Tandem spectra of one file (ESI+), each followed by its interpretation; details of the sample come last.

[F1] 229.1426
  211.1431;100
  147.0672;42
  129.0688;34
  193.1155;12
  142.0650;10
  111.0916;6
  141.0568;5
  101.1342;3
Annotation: Tentative composition C12H21O4+. A better scan would help confirm this. Much of the strong signal is not assigned to this ion. tR 301 s.

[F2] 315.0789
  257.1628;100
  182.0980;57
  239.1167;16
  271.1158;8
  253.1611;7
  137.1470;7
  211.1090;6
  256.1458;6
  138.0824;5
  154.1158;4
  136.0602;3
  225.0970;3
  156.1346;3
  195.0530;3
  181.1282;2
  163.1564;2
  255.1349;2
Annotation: Tentative composition C10H16N2NaO8+. A better scan would help confirm this. Much of the strong signal is not assigned to this ion. tR 301 s.

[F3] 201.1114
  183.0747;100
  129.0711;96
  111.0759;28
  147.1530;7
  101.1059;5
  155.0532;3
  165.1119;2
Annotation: Tentative composition C10H17O4+. A better scan would help confirm this. Much of the strong signal is not assigned to this ion. tR 301 s.

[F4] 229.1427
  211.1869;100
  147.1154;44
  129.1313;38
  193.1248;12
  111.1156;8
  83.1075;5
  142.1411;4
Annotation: Tentative composition C12H21O4+. A better scan would help confirm this. Much of the strong signal is not assigned to this ion. tR 361 s.

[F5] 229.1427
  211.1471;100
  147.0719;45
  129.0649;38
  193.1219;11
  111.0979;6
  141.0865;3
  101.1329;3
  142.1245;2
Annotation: Tentative composition C12H21O4+. A better scan would help confirm this. Much of the strong signal is not assigned to this ion. tR 392 s.

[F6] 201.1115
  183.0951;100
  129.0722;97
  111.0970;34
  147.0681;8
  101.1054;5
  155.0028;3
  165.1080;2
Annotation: Tentative composition C10H17O4+. A better scan would help confirm this. Much of the strong signal is not assigned to this ion. tR 393 s.

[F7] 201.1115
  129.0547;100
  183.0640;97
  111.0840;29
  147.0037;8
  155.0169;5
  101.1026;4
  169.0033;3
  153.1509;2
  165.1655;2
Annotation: Tentative composition C10H17O4+. A better scan would help confirm this. Much of the strong signal is not assigned to this ion. tR 421 s.

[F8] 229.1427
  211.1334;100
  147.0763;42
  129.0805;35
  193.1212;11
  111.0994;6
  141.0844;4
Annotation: Tentative composition C12H21O4+. A better scan would help confirm this. tR 423 s.
Fragment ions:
- 193.1212 C12H17O2+ (loss of 2 H2O)
- 211.1334 C12H19O3+ (loss of H2O)

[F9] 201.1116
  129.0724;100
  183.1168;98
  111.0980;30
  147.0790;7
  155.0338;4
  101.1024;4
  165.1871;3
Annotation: Tentative composition C10H17O4+. A better scan would help confirm this. Much of the strong signal is not assigned to this ion. tR 444 s.

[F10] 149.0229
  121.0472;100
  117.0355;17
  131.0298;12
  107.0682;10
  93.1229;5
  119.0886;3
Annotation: Tentative composition C8H5O3+. A better scan would help confirm this. Much of the strong signal is not assigned to this ion. tR 456 s.

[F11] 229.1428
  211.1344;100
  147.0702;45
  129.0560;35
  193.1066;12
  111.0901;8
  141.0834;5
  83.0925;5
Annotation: Tentative composition C12H21O4+. A better scan would help confirm this. tR 461 s.
Fragment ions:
- 129.0560 C6H9O3+ (loss of C6H12O)
- 211.1344 C12H19O3+ (loss of H2O)

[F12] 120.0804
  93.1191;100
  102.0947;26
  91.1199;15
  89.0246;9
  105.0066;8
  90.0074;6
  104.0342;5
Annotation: Tentative composition C8H10N+. A better scan would help confirm this. Much of the strong signal is not assigned to this ion. tR 462 s.

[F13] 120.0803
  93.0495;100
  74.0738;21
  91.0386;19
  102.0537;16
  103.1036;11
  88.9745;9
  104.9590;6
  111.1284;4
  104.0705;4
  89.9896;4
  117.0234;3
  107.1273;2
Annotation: Tentative composition C8H10N+. A better scan would help confirm this. Much of the strong signal is not assigned to this ion. tR 498 s.

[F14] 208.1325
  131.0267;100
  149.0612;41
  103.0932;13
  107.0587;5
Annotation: Tentative composition C12H18NO2+. A better scan would help confirm this. Much of the strong signal is not assigned to this ion. tR 499 s.

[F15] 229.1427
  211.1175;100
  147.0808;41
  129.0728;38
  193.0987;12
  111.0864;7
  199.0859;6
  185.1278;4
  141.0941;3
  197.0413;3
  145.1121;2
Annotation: Tentative composition C12H21O4+. A better scan would help confirm this. Much of the strong signal is not assigned to this ion. tR 499 s.

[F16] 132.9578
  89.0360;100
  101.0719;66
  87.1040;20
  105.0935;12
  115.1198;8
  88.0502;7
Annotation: Likely inorganic or metal-containing ion. A better scan would help confirm this. tR 514 s.

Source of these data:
Species: Homo sapiens
Mass spectrometer: LTQ Orbitrap Velos (Thermo Scientific)
Study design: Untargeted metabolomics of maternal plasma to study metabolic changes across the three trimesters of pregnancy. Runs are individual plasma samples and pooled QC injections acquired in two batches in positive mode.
Material: maternal plasma
Project: MetaboLights MTBLS146 - GNPS Pregnancy-Induced Metabolic Phenotype Variations in Maternal Plasma
Repository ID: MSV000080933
